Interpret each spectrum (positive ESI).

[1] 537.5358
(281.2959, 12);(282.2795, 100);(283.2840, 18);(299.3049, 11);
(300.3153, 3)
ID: [M+H]+ of C34H68N2O2; a weak lead is N-[2-(hexadecanoylamino)ethyl]hexadecanamide, CCCCCCCCCCCCCCCC(=O)NCCNC(=O)CCCCCCCCCCCCCCC or something close to it. Estimated probability 0.68. RT = 11.3 min.
Annotated peaks: m/z 299.3049 C18H39N2O+; m/z 282.2795 C18H36NO+; m/z 281.2959 C18H37N2+
Chance of each structure for C34H68N2O2 [M+H]+: N-[2-(hexadecanoylamino)ethyl]hexadecanamide, CCCCCCCCCCCCCCCC(=O)NCCNC(=O)CCCCCCCCCCCCCCC (0.68); other (0.32)

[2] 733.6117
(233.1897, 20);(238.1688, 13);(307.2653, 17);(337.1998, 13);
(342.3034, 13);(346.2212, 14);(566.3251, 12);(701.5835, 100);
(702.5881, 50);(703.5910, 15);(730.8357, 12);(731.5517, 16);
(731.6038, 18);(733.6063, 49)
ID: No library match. Formula: undetermined. Losses from the precursor: CH4O to 701.5835. RT = 11.4 min

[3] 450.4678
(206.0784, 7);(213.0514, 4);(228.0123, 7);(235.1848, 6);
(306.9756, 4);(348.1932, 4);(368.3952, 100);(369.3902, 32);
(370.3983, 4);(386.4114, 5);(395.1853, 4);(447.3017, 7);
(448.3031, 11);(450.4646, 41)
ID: Tentative composition C30H60NO+. This scan alone may not settle the call. Some main peaks are unassigned, so the spectrum may be mixed. RT = 11.5 min

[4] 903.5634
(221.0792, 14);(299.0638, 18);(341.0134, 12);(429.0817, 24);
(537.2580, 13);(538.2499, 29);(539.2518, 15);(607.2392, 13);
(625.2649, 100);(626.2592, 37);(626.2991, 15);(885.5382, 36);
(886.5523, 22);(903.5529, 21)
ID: Tentative composition C55H75N4O7+. This scan alone may not settle the call. Estimated probability 0.69. RT = 11.6 min.
Annotated peaks: m/z 903.5529 C55H75N4O7+ (precursor); m/z 625.2649 C35H37N4O7+; m/z 538.2499 C38H34O3+•; m/z 537.2580 C30H37N2O7+; m/z 429.0817 C22H13N4O6+; m/z 221.0792 C10H11N3O3+•

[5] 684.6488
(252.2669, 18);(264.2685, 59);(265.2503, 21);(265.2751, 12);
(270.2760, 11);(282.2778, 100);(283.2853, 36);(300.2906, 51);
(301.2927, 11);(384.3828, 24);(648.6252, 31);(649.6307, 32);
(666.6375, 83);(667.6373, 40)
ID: Tentatively the lipid Cer 42:0;O4 (C42H85NO5, [M+H]+). Estimated probability 0.51. RT = 11.6 min.
Annotated peaks: m/z 666.6375 C42H84NO4+ loss of H2O; m/z 648.6252 C42H82NO3+ loss of 2 H2O; m/z 384.3828 C24H50NO2+; m/z 300.2906 C18H38NO2+; m/z 282.2778 C18H36NO+; m/z 264.2685 C18H34N+

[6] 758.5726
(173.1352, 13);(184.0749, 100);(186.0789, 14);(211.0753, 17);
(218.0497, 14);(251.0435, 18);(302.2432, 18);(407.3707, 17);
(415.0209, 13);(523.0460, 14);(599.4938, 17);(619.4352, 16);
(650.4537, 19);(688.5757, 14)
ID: Ion formula C42H81NO8P+; adduct and structure open. This scan alone may not settle the call. RT = 11.7 min

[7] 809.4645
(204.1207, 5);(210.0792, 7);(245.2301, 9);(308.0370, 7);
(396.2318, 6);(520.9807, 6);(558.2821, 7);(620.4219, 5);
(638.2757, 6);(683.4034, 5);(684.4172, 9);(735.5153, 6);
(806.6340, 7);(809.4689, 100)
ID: Tentative composition C41H70NaO14+. This scan alone may not settle the call. RT = 11.7 min

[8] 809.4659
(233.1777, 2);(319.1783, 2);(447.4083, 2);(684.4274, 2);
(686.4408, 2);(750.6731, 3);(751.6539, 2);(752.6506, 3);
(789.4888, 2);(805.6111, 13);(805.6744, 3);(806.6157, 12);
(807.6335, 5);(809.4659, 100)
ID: Tentative composition C41H70NaO14+. This scan alone may not settle the call. RT = 11.8 min

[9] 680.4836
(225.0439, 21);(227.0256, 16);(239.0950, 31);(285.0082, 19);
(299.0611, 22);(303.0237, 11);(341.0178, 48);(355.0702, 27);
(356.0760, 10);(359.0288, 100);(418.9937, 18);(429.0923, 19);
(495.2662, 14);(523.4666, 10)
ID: Likely siloxane background ion. Estimated probability 0.95. RT = 11.8 min

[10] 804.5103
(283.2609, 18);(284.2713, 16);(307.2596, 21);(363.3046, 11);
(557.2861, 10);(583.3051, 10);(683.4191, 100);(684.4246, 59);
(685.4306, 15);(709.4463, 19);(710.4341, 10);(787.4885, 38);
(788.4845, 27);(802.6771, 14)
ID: Tentative composition C41H74NO14+. This ion alone may not settle the call. Estimated probability 0.57. RT = 11.8 min.
Annotated peaks: m/z 710.4341 C34H64NO14+ loss of C7H10; m/z 684.4246 C40H60O9+•; m/z 683.4191 C33H63O14+ loss of C8H11N; m/z 363.3046 C27H39+

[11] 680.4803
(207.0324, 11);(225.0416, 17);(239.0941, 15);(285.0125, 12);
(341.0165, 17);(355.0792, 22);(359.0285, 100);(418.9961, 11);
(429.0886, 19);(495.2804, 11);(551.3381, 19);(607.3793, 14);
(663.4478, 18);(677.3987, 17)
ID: Likely siloxane background ion. This scan alone may not settle the call. Estimated probability 0.91. RT = 11.9 min

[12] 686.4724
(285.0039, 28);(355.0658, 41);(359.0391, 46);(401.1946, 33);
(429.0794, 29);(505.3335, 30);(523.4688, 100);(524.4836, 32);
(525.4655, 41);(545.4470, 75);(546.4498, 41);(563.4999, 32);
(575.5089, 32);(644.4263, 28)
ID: Ion formula C35H70NNaO8P+; adduct and structure open. This scan alone may not settle the call. RT = 12.0 min

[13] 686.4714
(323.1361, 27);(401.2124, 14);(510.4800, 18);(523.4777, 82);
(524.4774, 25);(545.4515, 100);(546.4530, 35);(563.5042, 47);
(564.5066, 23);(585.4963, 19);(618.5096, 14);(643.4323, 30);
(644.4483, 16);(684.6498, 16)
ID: Tentatively the lipid PE 30:0 (C35H70NO8P, [M+Na]+). RT = 12.0 min

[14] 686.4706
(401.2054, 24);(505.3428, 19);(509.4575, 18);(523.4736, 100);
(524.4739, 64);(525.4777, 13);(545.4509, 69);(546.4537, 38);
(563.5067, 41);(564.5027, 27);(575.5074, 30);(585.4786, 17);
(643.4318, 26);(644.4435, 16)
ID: Tentative composition C35H70NNaO8P+. Estimated probability 0.57. RT = 12.1 min.
Annotated peaks: m/z 643.4318 C33H65NaO8P+ loss of C2H5N; m/z 545.4509 C33H62NaO4+ loss of C2H8NO4P; m/z 523.4736 C33H63O4+ loss of C2H7NNaO4P; m/z 509.4575 C32H61O4+ loss of C3H9NNaO4P; m/z 401.2054 C18H35NaO6P+

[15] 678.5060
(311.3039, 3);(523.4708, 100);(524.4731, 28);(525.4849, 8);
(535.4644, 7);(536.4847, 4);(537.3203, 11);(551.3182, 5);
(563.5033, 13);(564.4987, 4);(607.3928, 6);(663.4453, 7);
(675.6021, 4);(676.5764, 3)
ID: C36H73NO8P+; most likely C36H72NO8P as [M+H]+. No structure assigned. Estimated probability 0.79. RT = 12.1 min.
Annotated peaks: m/z 525.4849 C33H65O4+ loss of C3H8NO4P; m/z 523.4708 C33H63O4+ loss of C3H10NO4P

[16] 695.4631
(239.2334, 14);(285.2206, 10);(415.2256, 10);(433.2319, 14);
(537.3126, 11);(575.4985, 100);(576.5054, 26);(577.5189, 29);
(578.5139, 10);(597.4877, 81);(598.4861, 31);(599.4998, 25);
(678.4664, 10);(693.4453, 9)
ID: C37H69NaO8P+; most likely C37H69O8P as [M+Na]+. No structure assigned. Estimated probability 0.74. RT = 12.1 min.
Annotated peaks: m/z 599.4998 C37H68NaO4+ loss of HO4P; m/z 597.4877 C37H66NaO4+ loss of H3PO4; m/z 575.4985 C35H68NaO4+ loss of C2HO4P; m/z 433.2319 C19H39NaO7P+; m/z 415.2256 C21H36O6P+; m/z 285.2206 C20H29O+

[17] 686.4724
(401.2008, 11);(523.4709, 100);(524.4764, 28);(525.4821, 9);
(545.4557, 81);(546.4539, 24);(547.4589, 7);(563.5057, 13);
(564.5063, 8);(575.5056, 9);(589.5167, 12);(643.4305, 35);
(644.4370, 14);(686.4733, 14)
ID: C35H70NNaO8P+; most likely C35H70NO8P as [M+Na]+. No structure assigned. Likely class: Glycerophospholipids. Estimated probability 0.85. RT = 12.1 min.
Annotated peaks: m/z 686.4733 C35H70NNaO8P+ (precursor); m/z 643.4305 C33H65NaO8P+ loss of C2H5N

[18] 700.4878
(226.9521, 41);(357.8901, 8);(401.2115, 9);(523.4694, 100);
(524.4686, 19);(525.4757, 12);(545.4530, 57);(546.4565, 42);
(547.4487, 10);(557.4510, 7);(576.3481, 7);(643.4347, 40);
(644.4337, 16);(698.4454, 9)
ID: Tentative composition C36H72NNaO8P+. Estimated probability 0.71. RT = 12.1 min.
Annotated peaks: m/z 547.4487 C31H64O5P+ loss of C5H8NNaO3; m/z 545.4530 C33H62NaO4+ loss of C3H10NO4P

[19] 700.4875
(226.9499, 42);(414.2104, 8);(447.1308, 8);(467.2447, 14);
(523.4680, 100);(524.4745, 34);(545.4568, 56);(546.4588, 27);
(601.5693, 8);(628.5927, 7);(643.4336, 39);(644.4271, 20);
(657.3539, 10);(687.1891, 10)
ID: Tentative composition C36H72NNaO8P+. Likely class: Glycerophospholipids. Estimated probability 0.89. RT = 12.2 min.
Annotated peaks: m/z 644.4271 C32H64NNaO8P+ loss of C4H8; m/z 545.4568 C35H61O4+ loss of CH11NNaO4P; m/z 523.4680 C31H64NaO4+ loss of C5H8NO4P

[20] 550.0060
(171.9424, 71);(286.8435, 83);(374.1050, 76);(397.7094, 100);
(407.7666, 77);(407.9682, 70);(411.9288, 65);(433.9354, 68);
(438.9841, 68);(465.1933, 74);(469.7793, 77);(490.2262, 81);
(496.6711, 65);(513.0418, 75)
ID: Likely inorganic or metal-containing ion. Estimated probability 0.65. RT = 12.3 min

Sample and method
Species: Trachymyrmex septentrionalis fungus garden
MS platform: maXis
Method: C18 reversed phase, ESI, maXis Q-TOF
Material: fungus garden
Extract: dichloromethane/methanol
Project: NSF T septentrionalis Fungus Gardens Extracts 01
